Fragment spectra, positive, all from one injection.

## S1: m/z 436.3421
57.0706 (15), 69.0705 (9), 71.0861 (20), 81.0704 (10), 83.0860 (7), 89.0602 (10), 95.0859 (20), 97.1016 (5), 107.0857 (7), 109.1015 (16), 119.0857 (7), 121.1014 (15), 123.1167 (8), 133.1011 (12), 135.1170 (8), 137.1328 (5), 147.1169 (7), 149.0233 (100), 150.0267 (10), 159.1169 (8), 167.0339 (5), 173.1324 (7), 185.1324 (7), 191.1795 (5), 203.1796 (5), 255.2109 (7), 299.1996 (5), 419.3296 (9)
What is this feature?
By mass alone: 173.1324 C13H17+, 159.1169 C12H15+, 147.1169 C11H15+, 137.1328 C10H17+, 119.0857 C9H11+, 109.1015 C8H13+, 107.0857 C8H11+, 97.1016 C7H13+, 95.0859 C7H11+, 89.0602 C4H9O2+, 83.0860 C6H11+, 81.0704 C6H9+, 71.0861 C5H11+, 69.0705 C5H9+. No confident formula. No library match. It comes off at 8.3 min.

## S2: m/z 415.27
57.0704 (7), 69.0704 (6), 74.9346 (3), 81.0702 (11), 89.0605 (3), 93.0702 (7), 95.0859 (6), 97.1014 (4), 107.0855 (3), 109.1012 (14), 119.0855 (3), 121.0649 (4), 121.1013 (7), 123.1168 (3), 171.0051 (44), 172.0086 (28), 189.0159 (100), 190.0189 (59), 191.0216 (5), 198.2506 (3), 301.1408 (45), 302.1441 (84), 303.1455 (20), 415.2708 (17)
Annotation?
By mass alone: 109.1012 C8H13+, 95.0859 C7H11+, 93.0702 C7H9+, 81.0702 C6H9+, 69.0704 C5H9+, 57.0704 C4H9+. No confident formula. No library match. It comes off at 8.3 min.

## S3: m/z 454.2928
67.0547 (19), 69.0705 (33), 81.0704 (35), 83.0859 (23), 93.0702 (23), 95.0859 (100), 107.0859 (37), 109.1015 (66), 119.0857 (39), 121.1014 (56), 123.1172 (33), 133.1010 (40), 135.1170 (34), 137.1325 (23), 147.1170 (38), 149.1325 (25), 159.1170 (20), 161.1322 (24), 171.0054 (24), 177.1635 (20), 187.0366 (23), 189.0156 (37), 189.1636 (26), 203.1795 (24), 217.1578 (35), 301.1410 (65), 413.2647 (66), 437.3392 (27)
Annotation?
By mass alone: 161.1322 C12H17+, 159.1170 C12H15+, 149.1325 C11H17+, 147.1170 C11H15+, 137.1325 C10H17+, 119.0857 C9H11+, 109.1015 C8H13+, 107.0859 C8H11+, 95.0859 C7H11+, 93.0702 C7H9+, 83.0859 C6H11+, 81.0704 C6H9+, 69.0705 C5H9+, 67.0547 C5H7+. No confident formula. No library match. It comes off at 8.3 min.

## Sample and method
Species: Euphorbiaceae
Acquired on: Q-Exactive Plus
Preparation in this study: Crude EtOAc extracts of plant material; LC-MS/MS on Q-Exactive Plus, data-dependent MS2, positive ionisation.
Setting: New Caledonia
Material: plant crude extract
Extract: ethyl acetate
Method: Q-Exactive Plus, ddMS2, positive mode
Study: New Caledonian Euphorbiaceae part2
Accession: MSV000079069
